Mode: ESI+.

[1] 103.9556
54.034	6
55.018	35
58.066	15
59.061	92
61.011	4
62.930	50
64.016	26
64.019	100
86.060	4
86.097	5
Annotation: Formula: undetermined. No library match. Elutes at 7.0 min.

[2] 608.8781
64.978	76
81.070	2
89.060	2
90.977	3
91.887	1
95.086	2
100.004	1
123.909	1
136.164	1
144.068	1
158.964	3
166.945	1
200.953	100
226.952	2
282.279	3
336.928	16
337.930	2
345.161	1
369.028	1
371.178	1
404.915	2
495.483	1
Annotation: Reads as inorganic or metal-containing ion. Confidence 0.80. Elutes at 7.1 min.

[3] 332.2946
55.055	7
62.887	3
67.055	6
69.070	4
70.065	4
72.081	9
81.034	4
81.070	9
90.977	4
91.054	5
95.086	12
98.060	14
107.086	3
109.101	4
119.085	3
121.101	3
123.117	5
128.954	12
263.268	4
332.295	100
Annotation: Main product ions: 98.060 C5H8NO+, 95.086 C7H11+. A weak lead: FA 18:3 amide of pyrrolidine, C22H37NO, [M+H]+. Confidence 0.55. Elutes at 7.1 min.

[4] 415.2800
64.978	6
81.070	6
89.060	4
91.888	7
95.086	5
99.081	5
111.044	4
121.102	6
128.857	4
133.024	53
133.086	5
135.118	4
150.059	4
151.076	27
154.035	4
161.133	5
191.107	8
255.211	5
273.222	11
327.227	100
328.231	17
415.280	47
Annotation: Small ions: 151.076 C9H11O2+, 133.086 C6H13O3+, 121.102 C9H13+, 95.086 C7H11+, 81.070 C6H9+. Formula candidates: C23H44O2PS+ (72% of fragment height). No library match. Elutes at 7.1 min.

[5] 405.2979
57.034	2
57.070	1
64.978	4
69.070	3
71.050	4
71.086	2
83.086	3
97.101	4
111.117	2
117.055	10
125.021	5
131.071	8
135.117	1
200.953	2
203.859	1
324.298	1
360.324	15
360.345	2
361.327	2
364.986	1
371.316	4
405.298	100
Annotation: Small ions: 131.071 C6H11O3+, 117.055 C5H9O3+, 97.101 C7H13+, 83.086 C6H11+, 71.050 C4H7O+. Formula: undetermined. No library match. Elutes at 7.0 min.

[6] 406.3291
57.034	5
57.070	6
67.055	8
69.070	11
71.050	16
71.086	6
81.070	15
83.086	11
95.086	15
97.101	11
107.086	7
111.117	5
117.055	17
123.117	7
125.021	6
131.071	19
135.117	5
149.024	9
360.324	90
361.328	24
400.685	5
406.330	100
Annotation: Losses from the precursor: CH2O2 to 360.324. The ion is C23H45NNaO3+. This scan alone may not settle the call. Confidence 0.95. Elutes at 7.0 min.
Chance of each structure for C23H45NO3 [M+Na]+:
  Serinolamide A, CCCCCCCCCCCCCC=CCCC(=O)N(C)C(CO)COC: 0.16
  11-(dodecanoylamino)undecanoic acid, CCCCCCCCCCCC(=O)NCCCCCCCCCCC(=O)O: 0.04
  something else: 0.80

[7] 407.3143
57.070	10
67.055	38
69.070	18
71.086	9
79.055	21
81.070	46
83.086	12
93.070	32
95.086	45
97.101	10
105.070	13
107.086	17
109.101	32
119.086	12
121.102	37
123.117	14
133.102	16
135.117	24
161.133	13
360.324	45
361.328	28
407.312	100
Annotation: Small ions: 121.102 C9H13+, 109.101 C8H13+, 95.086 C7H11+, 81.070 C6H9+, 67.055 C5H7+. Formula: undetermined. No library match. Elutes at 7.0 min.

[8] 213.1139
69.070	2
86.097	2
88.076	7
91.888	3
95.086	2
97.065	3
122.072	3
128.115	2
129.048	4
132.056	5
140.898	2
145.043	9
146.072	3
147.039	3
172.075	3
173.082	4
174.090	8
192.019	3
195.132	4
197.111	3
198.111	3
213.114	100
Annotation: Ion formula probably C12H13N4+. Another ion of the same compound would help confirm this. Elutes at 7.0 min.

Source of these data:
Sample origin: Homo sapiens
Acquired on: Q Exactive
Sample metadata: method: Q Exactive, C18 reverse phase, positive mode; extract: methanol-water (1:1); treatment: omnivore diet; material: feces; material form: lyophilized
Title: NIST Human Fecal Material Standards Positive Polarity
